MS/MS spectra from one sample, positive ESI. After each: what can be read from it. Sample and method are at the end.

{"Id": "S1", "SelectedIonMz": 419.3163, "peak_list": [[419.316, 7, "precursor"], [403.375, 3], [297.254, 4], [293.168, 6], [292.277, 3], [277.166, 3], [275.157, 3], [267.053, 3], [255.154, 3], [253.188, 3], [246.011, 3], [245.224, 4], [221.001, 4], [208.210, 3], [205.049, 3], [170.094, 3], [168.043, 7], [151.101, 3], [151.026, 3], [150.026, 7], [149.022, 100, "C8H5O3+"], [145.109, 3], [133.084, 3], [127.148, 45, "C9H19+"], [123.117, 3], [121.102, 3], [85.099, 24], [84.079, 4]]}
Call: Ion C26H43O4+, likely [M+H]+ of C26H42O4; structure open. A better scan would help confirm this. Estimated probability 0.81. Eluted at 522 s.
Candidates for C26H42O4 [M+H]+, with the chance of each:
  Diisononyl phthalate, CC(C)CCCCCCOC(=O)c1ccccc1C(=O)OCCCCCCC(C)C, p=0.23
  bis(4,5-dimethylheptyl) benzene-1,2-dicarboxylate, CCC(C)C(C)CCCOC(=O)c1ccccc1C(=O)OCCCC(C)C(C)CC, p=0.04
  CCCC(C)(C)CCCOC(=O)c1ccccc1C(=O)OCCCC(C)CC(C)C, p=0.03
  Bis(3,5,5-trimethylhexyl) phthalate, CC(CCOC(=O)c1ccccc1C(=O)OCCC(C)CC(C)(C)C)CC(C)(C)C, p=0.03
  something else, p=0.67

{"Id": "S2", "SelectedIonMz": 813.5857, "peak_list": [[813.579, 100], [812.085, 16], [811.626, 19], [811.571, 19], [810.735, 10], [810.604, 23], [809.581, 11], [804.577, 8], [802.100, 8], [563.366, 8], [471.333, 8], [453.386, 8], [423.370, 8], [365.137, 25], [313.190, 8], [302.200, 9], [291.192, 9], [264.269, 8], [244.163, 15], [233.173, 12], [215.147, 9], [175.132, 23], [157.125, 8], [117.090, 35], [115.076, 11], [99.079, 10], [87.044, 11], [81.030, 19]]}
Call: By mass alone: 115.076 C6H11O2+, 87.044 C4H7O2+. Eluted at 523 s.

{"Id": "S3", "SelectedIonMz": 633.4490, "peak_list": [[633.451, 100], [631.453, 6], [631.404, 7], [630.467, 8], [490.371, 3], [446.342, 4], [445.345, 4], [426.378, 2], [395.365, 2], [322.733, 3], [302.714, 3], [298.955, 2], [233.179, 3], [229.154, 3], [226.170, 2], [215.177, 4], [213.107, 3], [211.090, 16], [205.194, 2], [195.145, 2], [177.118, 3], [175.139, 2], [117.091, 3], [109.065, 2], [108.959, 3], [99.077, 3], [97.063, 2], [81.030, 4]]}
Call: Best ion formula, uncertain: C39H62NaO5+. This ion alone may not settle the call. Eluted at 524 s.

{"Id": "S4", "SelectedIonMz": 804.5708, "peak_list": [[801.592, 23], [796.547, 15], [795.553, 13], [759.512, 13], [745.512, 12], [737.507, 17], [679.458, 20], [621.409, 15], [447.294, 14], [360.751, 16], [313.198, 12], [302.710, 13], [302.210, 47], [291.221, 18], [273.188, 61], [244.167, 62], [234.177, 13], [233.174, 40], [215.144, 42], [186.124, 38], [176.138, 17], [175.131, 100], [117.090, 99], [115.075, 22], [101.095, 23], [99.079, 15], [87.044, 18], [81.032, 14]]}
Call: Precursor loses C2H7N to 759.512. By mass alone: 87.044 C4H7O2+. Eluted at 526 s.

{"Id": "S5", "SelectedIonMz": 517.3862, "peak_list": [[517.386, 100, "precursor"], [515.353, 29], [514.378, 4], [459.235, 2], [378.797, 2], [373.215, 2], [361.277, 2], [349.125, 3], [261.135, 2], [255.146, 2], [253.221, 2], [251.123, 3], [246.083, 2], [236.135, 2], [235.131, 4, "C12H20NaO3+"], [234.114, 8], [233.230, 2], [233.115, 58, "C12H18NaO3+"], [194.159, 2], [177.132, 3], [150.132, 2], [149.045, 2], [137.023, 2], [119.090, 2], [117.094, 2], [114.101, 2], [113.061, 2], [101.068, 3]]}
Call: Ion C30H54NaO5+, likely [M+Na]+ of C30H54O5; structure open. A better scan would help confirm this. Estimated probability 0.82. Eluted at 528 s.

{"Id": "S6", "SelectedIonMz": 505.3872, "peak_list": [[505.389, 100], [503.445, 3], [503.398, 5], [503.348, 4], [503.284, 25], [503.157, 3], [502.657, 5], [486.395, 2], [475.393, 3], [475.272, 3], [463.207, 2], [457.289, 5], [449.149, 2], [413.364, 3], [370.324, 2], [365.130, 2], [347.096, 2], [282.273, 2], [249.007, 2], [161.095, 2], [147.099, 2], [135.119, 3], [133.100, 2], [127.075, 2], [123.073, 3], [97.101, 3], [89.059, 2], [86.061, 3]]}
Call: By mass alone: 97.101 C7H13+, 89.059 C4H9O2+, 86.061 C4H8NO+. Eluted at 529 s.

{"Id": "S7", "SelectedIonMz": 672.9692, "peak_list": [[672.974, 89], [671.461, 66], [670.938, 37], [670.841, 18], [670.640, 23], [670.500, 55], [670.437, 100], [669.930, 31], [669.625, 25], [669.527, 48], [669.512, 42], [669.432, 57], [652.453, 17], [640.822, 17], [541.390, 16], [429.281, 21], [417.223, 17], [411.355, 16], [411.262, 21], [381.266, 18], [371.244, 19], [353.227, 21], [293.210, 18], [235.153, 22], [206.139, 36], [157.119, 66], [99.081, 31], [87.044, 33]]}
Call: By mass alone: 99.081 C6H11O+, 87.044 C4H7O2+. Eluted at 529 s.

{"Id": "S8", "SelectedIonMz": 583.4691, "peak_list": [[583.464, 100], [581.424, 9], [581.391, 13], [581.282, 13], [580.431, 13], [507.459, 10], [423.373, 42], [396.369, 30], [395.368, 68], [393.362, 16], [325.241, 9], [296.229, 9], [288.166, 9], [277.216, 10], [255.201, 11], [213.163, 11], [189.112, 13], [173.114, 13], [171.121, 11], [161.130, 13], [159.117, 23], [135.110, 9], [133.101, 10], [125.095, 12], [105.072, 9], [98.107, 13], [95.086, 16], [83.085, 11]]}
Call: By mass alone: 159.117 C12H15+, 133.101 C10H13+, 95.086 C7H11+, 83.085 C6H11+. Eluted at 530 s.

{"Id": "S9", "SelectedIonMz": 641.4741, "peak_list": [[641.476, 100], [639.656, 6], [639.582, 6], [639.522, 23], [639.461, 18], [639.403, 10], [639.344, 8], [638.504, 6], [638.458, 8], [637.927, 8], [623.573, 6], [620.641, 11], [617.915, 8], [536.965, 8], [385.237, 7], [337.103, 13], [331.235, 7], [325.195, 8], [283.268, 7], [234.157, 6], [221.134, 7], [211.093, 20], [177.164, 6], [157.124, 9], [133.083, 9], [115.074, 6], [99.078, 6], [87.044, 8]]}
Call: Best ion formula, uncertain: C40H65O6+. A better scan would help confirm this. Eluted at 530 s.

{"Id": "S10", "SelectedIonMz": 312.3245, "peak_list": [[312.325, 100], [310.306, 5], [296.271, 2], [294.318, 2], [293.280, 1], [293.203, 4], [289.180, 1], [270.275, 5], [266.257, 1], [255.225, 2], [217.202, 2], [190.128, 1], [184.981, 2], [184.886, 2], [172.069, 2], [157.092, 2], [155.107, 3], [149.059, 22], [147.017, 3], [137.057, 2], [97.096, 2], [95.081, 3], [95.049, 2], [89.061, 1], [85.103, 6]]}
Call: Best ion formula, uncertain: C20H42NO+. A better scan would help confirm this. Eluted at 530 s.

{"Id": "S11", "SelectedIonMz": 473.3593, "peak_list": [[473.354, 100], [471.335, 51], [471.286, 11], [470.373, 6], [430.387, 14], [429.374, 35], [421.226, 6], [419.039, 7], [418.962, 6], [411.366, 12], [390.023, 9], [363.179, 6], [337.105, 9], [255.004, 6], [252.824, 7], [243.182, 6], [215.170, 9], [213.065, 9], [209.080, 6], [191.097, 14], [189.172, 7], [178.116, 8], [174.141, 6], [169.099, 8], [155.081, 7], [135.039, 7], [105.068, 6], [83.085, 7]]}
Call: By mass alone: 155.081 C7H11N2O2+, 83.085 C6H11+. Eluted at 531 s.

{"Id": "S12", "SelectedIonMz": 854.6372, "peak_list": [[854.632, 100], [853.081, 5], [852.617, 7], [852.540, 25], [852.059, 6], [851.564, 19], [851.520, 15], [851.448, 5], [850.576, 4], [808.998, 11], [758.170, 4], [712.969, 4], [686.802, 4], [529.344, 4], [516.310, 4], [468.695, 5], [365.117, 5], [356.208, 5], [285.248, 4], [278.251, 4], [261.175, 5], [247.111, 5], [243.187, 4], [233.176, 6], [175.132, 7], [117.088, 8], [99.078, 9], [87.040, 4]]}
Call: Best ion formula, uncertain: C46H89NNaO11+. This ion alone may not settle the call. Eluted at 532 s.

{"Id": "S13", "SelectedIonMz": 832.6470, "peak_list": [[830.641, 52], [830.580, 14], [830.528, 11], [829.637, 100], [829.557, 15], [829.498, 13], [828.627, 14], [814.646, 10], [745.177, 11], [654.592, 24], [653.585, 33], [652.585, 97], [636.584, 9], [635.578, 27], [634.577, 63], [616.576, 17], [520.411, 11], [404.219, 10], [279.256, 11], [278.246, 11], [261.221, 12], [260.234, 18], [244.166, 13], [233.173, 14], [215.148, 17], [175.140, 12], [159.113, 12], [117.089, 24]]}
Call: Best ion formula, uncertain: C46H90NO11+. A better scan would help confirm this. Eluted at 532 s.

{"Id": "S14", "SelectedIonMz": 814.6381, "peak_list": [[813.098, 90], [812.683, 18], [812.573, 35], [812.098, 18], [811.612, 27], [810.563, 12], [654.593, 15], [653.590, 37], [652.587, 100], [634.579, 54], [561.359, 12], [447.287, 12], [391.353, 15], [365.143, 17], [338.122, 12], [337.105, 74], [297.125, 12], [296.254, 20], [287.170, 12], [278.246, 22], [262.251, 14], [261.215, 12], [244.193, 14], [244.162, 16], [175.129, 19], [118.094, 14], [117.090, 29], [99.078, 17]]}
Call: A weak lead: HexCer 40:2;O4, C46H87NO10, [M+H]+. Eluted at 532 s.

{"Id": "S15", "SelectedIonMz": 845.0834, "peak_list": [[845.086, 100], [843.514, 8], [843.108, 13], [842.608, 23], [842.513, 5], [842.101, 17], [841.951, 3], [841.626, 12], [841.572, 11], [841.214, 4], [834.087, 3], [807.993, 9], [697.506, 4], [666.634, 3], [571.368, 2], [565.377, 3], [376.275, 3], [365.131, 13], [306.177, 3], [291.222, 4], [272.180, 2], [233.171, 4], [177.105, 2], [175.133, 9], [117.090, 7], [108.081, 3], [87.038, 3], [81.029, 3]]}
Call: By mass alone: 108.081 C7H10N+. Eluted at 533 s.

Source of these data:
Organism or sample type: Homo sapiens
Mass spectrometer: maXis
Preparation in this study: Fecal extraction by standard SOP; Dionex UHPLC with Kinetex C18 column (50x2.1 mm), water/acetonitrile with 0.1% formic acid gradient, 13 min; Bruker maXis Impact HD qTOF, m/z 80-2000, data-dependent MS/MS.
Sample: material: feces
Project: Danone fermentation study
Tags: fecal, fermentation, fermented foods
MassIVE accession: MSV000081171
